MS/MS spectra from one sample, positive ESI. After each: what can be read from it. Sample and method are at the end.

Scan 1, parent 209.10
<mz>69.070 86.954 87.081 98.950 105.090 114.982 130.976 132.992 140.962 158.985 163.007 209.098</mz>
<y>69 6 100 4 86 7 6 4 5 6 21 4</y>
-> Reads as inorganic or metal-containing ion. A better scan would help confirm this. Retention time: 3.1 min.

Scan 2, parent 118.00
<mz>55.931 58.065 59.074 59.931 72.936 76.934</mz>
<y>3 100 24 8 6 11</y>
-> Reads as inorganic or metal-containing ion. A better scan would help confirm this. Retention time: 3.1 min.

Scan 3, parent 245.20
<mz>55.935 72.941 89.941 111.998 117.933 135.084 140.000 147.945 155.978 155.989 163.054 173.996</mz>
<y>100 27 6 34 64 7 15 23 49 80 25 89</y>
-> Reads as inorganic or metal-containing ion. A better scan would help confirm this. Retention time: 3.1 min.

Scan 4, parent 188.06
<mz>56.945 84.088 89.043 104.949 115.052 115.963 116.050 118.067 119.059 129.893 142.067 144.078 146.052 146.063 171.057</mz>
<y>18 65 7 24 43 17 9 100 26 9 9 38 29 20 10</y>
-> Reads as inorganic or metal-containing ion. A better scan would help confirm this. Retention time: 3.1 min.

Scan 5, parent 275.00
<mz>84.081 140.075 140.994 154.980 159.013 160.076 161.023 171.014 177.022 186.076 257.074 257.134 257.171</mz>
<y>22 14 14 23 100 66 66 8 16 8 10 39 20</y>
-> Reads as inorganic or metal-containing ion. A better scan would help confirm this. Retention time: 3.1 min.

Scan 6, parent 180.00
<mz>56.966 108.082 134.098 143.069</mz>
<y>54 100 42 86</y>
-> Reads as inorganic or metal-containing ion. A better scan would help confirm this. Retention time: 3.1 min.

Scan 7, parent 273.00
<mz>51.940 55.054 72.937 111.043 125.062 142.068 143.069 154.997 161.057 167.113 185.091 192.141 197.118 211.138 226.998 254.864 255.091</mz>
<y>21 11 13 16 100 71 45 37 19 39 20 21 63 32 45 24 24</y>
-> Low-mass fragments fit 55.054 C4H7+. Retention time: 3.1 min.

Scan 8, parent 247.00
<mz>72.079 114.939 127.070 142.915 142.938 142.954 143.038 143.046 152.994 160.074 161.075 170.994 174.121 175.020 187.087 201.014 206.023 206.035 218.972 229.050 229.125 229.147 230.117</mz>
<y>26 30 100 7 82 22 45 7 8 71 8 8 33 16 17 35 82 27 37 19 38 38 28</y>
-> Reads as inorganic or metal-containing ion. A better scan would help confirm this. The spectrum may be mixed. Retention time: 3.1 min.

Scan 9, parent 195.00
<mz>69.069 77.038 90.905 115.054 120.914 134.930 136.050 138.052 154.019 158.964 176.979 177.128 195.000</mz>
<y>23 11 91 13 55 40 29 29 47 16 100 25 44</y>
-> Reads as inorganic or metal-containing ion. Retention time: 3.1 min.

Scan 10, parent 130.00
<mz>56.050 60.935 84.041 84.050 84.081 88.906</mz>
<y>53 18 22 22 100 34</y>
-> Reads as inorganic or metal-containing ion. A better scan would help confirm this. Retention time: 3.1 min.

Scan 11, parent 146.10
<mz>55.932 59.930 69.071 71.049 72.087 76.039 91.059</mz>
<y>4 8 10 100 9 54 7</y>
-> Reads as inorganic or metal-containing ion. A better scan would help confirm this. Retention time: 3.1 min.

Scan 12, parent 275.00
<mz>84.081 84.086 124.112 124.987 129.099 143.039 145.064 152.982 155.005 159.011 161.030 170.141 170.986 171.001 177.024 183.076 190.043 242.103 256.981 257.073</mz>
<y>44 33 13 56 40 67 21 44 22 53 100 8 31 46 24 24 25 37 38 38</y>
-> Reads as inorganic or metal-containing ion. A better scan would help confirm this. Retention time: 3.1 min.

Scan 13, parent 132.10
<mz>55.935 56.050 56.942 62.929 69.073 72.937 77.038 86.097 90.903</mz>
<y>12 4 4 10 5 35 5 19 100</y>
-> Unassigned. The spectrum may be mixed. Retention time: 3.1 min.

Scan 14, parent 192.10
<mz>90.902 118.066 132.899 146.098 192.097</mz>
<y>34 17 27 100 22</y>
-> Reads as inorganic or metal-containing ion. A better scan would help confirm this. Retention time: 3.1 min.

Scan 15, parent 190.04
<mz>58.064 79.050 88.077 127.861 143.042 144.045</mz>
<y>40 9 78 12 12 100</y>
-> Reads as inorganic or metal-containing ion. A better scan would help confirm this. Retention time: 3.1 min.

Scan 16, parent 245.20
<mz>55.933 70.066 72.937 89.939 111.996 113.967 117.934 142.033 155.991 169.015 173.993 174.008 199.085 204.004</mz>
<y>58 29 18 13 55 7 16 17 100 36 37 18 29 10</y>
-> Reads as inorganic or metal-containing ion. A better scan would help confirm this. Retention time: 3.1 min.

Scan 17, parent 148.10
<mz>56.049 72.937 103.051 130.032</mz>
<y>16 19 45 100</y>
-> Reads as inorganic or metal-containing ion. A better scan would help confirm this. Retention time: 3.1 min.

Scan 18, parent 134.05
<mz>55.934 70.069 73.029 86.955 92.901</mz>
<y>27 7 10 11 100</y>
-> Reads as inorganic or metal-containing ion. A better scan would help confirm this. The spectrum may be mixed. Retention time: 3.1 min.

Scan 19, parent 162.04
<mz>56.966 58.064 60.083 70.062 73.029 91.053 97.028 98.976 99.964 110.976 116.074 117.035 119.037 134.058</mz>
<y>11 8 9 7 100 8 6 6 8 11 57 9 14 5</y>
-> Low-mass fragments fit 97.028 C5H5O2+, 73.029 C3H5O2+. The spectrum may be mixed. Retention time: 3.1 min.

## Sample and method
Sample origin: Mus musculus
Acquired on: ABI Sciex 5600 TripleTOF
Sample: genotype: wild type; treatment: none (chow diet); material: serum; chromatography: Reversed phase; ACQUITY UPLC BEH C18 (100 x 2.1mm,1.7um)
Data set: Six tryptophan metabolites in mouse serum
